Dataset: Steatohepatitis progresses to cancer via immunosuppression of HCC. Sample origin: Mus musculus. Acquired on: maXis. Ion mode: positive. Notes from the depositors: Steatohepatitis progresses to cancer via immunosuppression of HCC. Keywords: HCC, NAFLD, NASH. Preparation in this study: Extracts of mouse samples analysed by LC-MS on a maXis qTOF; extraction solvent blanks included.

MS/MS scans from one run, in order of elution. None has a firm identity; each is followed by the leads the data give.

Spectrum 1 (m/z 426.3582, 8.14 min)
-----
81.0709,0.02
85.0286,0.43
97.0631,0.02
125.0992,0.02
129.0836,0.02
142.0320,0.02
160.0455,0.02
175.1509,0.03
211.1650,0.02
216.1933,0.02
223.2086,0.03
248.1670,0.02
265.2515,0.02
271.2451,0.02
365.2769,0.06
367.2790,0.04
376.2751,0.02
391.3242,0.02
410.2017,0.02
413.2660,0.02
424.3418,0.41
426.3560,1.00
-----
Ion formula C25H48NO4+; adduct and structure open.

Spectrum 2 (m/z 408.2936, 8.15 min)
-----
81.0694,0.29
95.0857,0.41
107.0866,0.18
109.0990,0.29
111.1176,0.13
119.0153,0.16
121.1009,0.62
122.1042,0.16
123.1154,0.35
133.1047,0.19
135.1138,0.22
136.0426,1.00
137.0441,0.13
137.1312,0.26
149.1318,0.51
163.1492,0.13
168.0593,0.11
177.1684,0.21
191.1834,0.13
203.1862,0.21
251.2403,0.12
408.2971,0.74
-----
By mass alone: 149.1318 C11H17+, 121.1009 C9H13+, 111.1176 C8H15+, 95.0857 C7H11+, 81.0694 C6H9+.

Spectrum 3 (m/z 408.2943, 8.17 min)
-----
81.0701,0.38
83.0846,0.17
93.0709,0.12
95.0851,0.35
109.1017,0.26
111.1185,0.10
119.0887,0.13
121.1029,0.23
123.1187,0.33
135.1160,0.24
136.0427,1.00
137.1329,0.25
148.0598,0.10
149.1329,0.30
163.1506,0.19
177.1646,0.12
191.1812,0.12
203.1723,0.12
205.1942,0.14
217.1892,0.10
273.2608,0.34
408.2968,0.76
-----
By mass alone: 149.1329 C11H17+, 137.1329 C10H17+, 135.1160 C10H15+, 109.1017 C8H13+, 95.0851 C7H11+, 83.0846 C6H11+, 81.0701 C6H9+. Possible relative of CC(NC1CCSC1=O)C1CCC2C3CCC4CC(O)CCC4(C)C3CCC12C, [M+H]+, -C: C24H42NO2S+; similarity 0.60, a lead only.

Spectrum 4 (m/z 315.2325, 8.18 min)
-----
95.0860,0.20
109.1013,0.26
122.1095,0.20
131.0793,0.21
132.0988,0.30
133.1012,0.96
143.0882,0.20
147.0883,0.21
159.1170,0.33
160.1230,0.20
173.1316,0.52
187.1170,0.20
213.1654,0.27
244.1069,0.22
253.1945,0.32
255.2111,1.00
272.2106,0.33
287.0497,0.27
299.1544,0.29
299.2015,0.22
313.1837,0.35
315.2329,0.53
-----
Best ion formula, uncertain: C21H31O2+. Much of the strong signal is not assigned to this ion.

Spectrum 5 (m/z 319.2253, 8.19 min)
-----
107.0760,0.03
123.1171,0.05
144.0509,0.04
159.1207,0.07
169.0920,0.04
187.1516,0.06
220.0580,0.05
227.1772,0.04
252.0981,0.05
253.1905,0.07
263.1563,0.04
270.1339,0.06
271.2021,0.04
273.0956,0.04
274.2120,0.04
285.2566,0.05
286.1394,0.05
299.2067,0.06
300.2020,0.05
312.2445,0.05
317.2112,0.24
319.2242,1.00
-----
Best ion formula, uncertain: C18H32NaO3+. Another ion of the same compound would help confirm this.

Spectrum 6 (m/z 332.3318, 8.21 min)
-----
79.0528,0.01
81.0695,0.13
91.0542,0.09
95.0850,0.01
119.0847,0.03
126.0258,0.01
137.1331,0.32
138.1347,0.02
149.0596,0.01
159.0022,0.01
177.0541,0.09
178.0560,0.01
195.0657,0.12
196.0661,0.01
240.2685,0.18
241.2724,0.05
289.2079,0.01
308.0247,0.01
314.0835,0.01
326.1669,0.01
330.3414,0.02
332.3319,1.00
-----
Best ion formula, uncertain: C23H42N+. Class: Benzene and substituted derivatives. (p = 0.88).
Fragment ions: 332.3319 precursor | 240.2685 C16H34N+ | 137.1331 C10H17+ | 119.0847 C9H11+ | 95.0850 C7H11+ | 91.0542 C7H7+ | 81.0695 C6H9+

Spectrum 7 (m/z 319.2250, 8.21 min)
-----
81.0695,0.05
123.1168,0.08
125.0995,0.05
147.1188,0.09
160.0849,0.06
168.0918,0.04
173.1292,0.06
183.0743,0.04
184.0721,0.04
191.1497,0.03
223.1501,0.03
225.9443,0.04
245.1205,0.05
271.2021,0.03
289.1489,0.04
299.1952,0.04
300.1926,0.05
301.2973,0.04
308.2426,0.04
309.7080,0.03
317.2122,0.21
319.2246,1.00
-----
By mass alone: 123.1168 C9H15+, 81.0695 C6H9+.

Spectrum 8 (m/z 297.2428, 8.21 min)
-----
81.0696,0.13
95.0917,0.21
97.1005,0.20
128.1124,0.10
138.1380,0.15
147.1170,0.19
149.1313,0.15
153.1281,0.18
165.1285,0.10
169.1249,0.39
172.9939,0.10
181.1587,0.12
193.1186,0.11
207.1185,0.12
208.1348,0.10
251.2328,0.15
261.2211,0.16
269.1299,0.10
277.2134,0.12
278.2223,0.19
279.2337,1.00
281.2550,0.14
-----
Ion formula C18H33O3+; adduct and structure open.

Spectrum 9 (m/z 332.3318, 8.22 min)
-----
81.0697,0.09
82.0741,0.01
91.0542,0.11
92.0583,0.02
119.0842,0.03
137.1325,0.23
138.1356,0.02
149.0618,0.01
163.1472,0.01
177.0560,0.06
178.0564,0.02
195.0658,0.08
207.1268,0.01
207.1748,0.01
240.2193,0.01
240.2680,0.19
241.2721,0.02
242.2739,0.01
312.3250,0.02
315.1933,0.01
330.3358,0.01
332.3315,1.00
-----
Best ion formula, uncertain: C23H42N+. Class: Benzene and substituted derivatives. (p = 0.88).
Fragment ions: 332.3315 precursor | 240.2680 C16H34N+ | 137.1325 C10H17+ | 91.0542 C7H7+ | 81.0697 C6H9+

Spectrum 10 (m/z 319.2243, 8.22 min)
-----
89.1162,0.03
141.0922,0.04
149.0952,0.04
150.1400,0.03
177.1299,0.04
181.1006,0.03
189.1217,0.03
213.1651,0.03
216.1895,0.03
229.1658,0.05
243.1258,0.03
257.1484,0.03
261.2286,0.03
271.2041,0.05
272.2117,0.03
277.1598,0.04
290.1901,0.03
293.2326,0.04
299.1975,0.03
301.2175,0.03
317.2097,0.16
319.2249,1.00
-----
Ion formula C18H32NaO3+; adduct and structure open. Another ion of the same compound would help confirm this.

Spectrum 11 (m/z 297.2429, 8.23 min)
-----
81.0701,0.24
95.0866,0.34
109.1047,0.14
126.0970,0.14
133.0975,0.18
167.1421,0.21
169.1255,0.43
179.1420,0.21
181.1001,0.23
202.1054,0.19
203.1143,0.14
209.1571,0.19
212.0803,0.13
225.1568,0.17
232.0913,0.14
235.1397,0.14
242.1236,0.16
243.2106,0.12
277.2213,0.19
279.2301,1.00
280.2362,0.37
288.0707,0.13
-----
Best ion formula, uncertain: C18H33O3+. Much of the strong signal is not assigned to this ion.

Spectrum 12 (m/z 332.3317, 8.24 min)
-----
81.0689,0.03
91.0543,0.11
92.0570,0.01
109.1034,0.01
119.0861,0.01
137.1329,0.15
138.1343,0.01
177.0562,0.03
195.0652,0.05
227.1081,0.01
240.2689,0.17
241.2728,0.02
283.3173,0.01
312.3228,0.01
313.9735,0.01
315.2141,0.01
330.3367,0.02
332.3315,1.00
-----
Best ion formula, uncertain: C23H42N+. Class: Benzene and substituted derivatives. (p = 0.88).
Fragment ions: 332.3315 precursor | 240.2689 C16H34N+ | 137.1329 C10H17+ | 91.0543 C7H7+

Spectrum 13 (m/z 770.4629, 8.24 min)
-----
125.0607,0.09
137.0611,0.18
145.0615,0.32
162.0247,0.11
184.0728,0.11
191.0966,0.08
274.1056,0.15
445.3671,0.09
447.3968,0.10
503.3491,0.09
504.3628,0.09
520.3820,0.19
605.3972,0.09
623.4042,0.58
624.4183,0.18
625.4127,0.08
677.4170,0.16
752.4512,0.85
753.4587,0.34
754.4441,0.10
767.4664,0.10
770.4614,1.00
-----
Losses from the precursor: H2O to 752.4512. By mass alone: 125.0607 C7H9O2+.

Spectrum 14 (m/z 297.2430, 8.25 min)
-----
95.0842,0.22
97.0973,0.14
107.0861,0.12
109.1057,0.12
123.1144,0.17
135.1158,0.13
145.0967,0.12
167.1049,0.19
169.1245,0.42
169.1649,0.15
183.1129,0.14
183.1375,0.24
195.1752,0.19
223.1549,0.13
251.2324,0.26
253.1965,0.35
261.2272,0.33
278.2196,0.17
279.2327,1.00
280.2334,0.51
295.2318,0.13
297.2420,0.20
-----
Ion formula C18H33O3+; adduct and structure open. Much of the strong signal is not assigned to this ion.

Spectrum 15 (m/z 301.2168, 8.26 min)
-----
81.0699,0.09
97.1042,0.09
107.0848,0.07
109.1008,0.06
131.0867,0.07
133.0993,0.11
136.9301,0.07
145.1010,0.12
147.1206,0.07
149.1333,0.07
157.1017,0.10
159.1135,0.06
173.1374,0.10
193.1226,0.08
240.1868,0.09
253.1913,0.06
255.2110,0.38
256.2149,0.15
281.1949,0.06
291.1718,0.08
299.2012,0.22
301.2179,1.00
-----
Best ion formula, uncertain: C20H29O2+.

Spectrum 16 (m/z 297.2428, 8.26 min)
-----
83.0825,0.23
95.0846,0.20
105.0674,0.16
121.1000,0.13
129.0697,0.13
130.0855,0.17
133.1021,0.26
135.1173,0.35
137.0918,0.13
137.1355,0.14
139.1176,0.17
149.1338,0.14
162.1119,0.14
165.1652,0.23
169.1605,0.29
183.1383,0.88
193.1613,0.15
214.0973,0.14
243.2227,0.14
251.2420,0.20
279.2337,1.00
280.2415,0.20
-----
Ion formula C18H33O3+; adduct and structure open.

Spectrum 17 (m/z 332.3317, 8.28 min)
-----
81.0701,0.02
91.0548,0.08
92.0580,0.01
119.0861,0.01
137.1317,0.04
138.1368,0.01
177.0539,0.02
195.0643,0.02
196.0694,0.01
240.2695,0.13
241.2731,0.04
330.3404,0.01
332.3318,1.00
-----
Best ion formula, uncertain: C23H42N+. Class: Benzene and substituted derivatives. (p = 0.88).
Fragment ions: 332.3318 precursor | 240.2695 C16H34N+ | 137.1317 C10H17+ | 119.0861 C9H11+ | 91.0548 C7H7+ | 81.0701 C6H9+

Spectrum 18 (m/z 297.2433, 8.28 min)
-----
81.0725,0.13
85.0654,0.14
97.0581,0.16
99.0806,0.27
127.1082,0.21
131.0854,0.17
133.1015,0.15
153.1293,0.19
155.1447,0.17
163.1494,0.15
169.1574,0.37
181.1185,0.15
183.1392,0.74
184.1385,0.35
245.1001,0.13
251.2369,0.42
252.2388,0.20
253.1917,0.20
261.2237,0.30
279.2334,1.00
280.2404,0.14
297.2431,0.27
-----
Best ion formula, uncertain: C18H33O3+.

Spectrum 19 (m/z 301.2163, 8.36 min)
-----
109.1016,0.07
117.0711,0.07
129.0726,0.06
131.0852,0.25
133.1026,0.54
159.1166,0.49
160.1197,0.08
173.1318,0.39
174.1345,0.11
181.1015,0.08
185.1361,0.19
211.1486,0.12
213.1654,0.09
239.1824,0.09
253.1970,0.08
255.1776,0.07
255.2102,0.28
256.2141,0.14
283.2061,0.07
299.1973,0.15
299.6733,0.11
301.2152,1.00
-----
Ion formula C20H29O2+; adduct and structure open. This scan alone may not settle the call.

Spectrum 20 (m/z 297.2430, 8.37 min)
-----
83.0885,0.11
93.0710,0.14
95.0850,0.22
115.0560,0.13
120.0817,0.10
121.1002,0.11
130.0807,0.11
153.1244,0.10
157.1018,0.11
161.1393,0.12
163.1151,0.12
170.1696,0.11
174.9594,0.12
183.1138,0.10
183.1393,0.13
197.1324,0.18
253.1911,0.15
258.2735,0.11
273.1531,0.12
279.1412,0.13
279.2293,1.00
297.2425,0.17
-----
By mass alone: 95.0850 C7H11+.

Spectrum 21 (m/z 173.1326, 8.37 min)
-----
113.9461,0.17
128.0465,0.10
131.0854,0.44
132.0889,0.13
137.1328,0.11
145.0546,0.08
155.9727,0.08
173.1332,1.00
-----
Best ion formula, uncertain: C13H17+.

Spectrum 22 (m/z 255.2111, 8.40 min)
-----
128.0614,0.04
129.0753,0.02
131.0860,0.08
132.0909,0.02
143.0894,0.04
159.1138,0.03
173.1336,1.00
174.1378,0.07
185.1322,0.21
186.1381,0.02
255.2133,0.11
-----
Ion formula C19H27+; adduct and structure open. Possibly formed in the source.
